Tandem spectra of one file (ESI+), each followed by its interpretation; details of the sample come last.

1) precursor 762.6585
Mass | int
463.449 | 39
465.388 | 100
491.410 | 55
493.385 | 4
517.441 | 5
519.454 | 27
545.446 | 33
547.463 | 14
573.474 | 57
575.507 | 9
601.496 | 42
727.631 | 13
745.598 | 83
Composition C47H88NO6+; not identified further. Retention time: 1516 s.

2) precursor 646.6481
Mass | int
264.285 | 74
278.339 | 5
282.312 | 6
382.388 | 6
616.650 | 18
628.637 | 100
A weak lead: Cer 43:1;O2, C43H85NO3, [M+H-H2O]+. A better scan would help confirm this. Confidence 0.65. Retention time: 1530 s.
Peaks:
628.637 C43H82NO+ (H2O lost)

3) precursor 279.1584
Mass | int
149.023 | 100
C16H23O4+; most likely C16H22O4 as [M+H]+. No structure assigned. Confidence 0.81. Retention time: 1518 s.
Peaks:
149.023 C8H5O3+
Candidates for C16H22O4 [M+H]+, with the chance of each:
27% Dibutyl phthalate, CCCCOC(=O)c1ccccc1C(=O)OCCCC
6% Diisobutyl phthalate, CC(C)COC(=O)c1ccccc1C(=O)OCC(C)C
4% Octyl hydrogen phthalate, CCCCCCCCOC(=O)c1ccccc1C(=O)O
63% none of these

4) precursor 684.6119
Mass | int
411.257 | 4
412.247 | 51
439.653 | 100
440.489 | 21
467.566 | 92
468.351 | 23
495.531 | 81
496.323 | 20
Ion formula probably C41H82NO6+. Some main peaks are unassigned, so the spectrum may be mixed. Retention time: 1502 s.

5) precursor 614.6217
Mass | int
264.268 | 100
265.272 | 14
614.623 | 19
C42H80NO+; most likely C42H83NO3 as [M+H-2H2O]+. No structure assigned. Confidence 0.76. Retention time: 1508 s.
Peaks:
264.268 C18H34N+
614.623 C42H80NO+ (precursor)

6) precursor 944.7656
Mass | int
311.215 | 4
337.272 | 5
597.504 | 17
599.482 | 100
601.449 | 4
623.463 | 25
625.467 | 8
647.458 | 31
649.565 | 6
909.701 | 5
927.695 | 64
Ion formula probably C61H102NO6+. Retention time: 1579 s.

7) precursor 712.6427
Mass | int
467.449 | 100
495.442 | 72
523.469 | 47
Composition C43H86NO6+; not identified further. Retention time: 1545 s.

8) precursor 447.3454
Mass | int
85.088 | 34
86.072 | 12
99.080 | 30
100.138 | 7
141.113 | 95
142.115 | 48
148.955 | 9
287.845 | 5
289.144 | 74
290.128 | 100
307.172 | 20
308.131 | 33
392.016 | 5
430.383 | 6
Ion formula probably C28H47O4+. Some main peaks are unassigned, so the spectrum may be mixed. Retention time: 1539 s.

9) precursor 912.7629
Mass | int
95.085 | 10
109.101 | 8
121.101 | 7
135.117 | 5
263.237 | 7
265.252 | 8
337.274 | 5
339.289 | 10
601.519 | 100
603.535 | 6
Ion formula probably C57H102NO7+. Retention time: 1572 s.
Peaks:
95.085 C7H11+
109.101 C8H13+
121.101 C9H13+
135.117 C10H15+
263.237 C18H31O+
265.252 C18H33O+
337.274 C21H37O3+
339.289 C21H39O3+
601.519 C39H69O4+
603.535 C39H71O4+

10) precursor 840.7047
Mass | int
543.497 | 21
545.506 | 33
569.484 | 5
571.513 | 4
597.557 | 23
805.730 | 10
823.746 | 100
Composition C53H94NO6+; not identified further. A better scan would help confirm this. Some main peaks are unassigned, so the spectrum may be mixed. Retention time: 1537 s.

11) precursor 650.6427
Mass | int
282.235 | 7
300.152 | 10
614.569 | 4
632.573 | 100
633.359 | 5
Composition C42H84NO3+; not identified further. A better scan would help confirm this. Some main peaks are unassigned, so the spectrum may be mixed. Retention time: 1501 s.

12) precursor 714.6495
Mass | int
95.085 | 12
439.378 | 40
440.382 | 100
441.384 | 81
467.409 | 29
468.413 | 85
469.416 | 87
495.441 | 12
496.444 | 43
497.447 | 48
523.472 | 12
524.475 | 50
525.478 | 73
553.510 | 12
Ion formula probably C43H86NO6+. What was isolated is the M+2 isotope of that ion. Retention time: 1548 s.

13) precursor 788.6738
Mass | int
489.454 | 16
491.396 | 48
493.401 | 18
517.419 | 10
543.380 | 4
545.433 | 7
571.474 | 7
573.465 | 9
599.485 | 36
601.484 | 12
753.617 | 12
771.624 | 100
Composition C49H90NO6+; not identified further. A better scan would help confirm this. Some main peaks are unassigned, so the spectrum may be mixed. Retention time: 1523 s.

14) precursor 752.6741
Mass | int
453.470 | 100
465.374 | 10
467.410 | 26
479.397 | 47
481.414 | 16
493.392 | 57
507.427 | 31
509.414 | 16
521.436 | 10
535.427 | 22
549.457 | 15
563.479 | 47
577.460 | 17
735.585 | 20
Ion formula probably C46H90NO6+. Retention time: 1569 s.

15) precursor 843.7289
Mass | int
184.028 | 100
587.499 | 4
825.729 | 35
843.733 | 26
Lipid SM 44:1;O2 (C49H99N2O6P, [M+H]+); chains and positions are not fixed. A better scan would help confirm this. Confidence 0.91. Retention time: 1493 s.

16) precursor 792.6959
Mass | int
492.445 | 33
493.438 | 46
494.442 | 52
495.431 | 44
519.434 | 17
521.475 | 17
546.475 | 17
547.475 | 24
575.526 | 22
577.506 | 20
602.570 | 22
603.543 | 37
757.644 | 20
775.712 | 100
Ion formula probably C49H92NO6+. What was isolated is the M+2 isotope of that ion. Retention time: 1559 s.

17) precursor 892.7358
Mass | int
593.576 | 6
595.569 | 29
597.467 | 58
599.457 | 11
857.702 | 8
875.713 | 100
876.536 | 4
Ion formula probably C57H98NO6+. A better scan would help confirm this. Confidence 0.72. Retention time: 1551 s.
Peaks:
595.569 C41H73NO+•
857.702 C57H93O5+ (H2O + NH3 lost)
875.713 C57H95O6+ (NH3 lost)

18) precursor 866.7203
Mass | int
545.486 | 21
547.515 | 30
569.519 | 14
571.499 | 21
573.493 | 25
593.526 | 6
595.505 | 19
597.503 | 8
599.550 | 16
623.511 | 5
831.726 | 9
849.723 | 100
Ion formula probably C55H96NO6+. Retention time: 1556 s.

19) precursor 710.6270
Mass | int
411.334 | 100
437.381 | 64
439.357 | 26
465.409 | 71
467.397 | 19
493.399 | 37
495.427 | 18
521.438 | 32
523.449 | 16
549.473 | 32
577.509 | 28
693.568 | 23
Ion formula probably C43H84NO6+. A better scan would help confirm this. Retention time: 1512 s.

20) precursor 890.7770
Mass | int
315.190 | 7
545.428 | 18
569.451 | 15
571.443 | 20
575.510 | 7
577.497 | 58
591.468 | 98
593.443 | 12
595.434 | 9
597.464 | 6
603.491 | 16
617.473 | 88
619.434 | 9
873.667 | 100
Ion formula probably C55H104NO7+. A better scan would help confirm this. Some main peaks are unassigned, so the spectrum may be mixed. Retention time: 1542 s.

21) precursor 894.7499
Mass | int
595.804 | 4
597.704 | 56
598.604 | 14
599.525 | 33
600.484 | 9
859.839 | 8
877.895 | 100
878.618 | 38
Ion formula probably C57H100NO6+. A better scan would help confirm this. Some main peaks are unassigned, so the spectrum may be mixed. Retention time: 1574 s.

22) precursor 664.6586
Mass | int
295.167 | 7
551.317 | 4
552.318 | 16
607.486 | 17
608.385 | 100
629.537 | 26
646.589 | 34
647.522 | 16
Ion formula probably C43H86NO3+. A better scan would help confirm this. Some main peaks are unassigned, so the spectrum may be mixed. Retention time: 1532 s.

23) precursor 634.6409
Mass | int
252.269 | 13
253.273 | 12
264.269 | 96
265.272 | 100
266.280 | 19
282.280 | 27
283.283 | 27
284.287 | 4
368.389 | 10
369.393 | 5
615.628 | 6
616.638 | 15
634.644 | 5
Ion formula probably C42H82NO2+. What was isolated is the M+2 isotope of that ion. Retention time: 1507 s.

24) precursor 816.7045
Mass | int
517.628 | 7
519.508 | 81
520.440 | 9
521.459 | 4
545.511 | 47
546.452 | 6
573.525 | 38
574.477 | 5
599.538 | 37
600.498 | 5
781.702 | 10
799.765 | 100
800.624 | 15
Ion formula probably C51H94NO6+. Some main peaks are unassigned, so the spectrum may be mixed. Retention time: 1557 s.

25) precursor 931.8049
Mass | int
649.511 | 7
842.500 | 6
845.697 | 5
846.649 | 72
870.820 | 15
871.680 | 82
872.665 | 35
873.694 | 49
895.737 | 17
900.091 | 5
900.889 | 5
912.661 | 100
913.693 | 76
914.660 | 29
Ion formula probably C57H107N2O7+. Another ion of the same compound would help confirm this. Retention time: 1543 s.

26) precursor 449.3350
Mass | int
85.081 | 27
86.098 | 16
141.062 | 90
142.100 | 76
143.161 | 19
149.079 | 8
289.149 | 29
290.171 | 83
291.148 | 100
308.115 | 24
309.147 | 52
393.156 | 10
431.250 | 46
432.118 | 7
Ion formula probably C26H45N2O4+. A better scan would help confirm this. Some main peaks are unassigned, so the spectrum may be mixed. Retention time: 1490 s.

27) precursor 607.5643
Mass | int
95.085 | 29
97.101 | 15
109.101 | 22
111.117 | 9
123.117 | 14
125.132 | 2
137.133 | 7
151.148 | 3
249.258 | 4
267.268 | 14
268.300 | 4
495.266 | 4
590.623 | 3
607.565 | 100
Composition C39H75O4+; not identified further. Class: Glycerolipids. Confidence 1.00. Retention time: 1494 s.
Peaks:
95.085 C7H11+
97.101 C7H13+
109.101 C8H13+
111.117 C8H15+
123.117 C9H15+
125.132 C9H17+
137.133 C10H17+
151.148 C11H19+
249.258 C18H33+
267.268 C18H35O+
607.565 C39H75O4+ (precursor)

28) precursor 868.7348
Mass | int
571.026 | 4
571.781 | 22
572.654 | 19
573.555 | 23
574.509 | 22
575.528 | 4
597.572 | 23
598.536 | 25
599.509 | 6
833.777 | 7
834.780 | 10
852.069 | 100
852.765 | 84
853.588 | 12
Ion formula probably C55H98NO6+. A better scan would help confirm this. Some main peaks are unassigned, so the spectrum may be mixed. Retention time: 1568 s.

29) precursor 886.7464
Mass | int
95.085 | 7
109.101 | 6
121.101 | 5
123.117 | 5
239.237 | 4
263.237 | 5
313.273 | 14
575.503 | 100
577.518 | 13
C55H100NO7+; most likely C55H96O7 as [M+NH4]+. No structure assigned. Confidence 0.89. Retention time: 1571 s.
Peaks:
95.085 C7H11+
109.101 C8H13+
121.101 C9H13+
123.117 C9H15+
239.237 C16H31O+
263.237 C18H31O+
313.273 C19H37O3+
575.503 C37H67O4+
577.518 C37H69O4+

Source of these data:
Organism or sample type: Homo sapiens
Sample metadata: extract: modified Folch chloroform/methanol; method: LC-MS positive mode, Orbitrap Velos, CSH column; material: plasma
Dataset: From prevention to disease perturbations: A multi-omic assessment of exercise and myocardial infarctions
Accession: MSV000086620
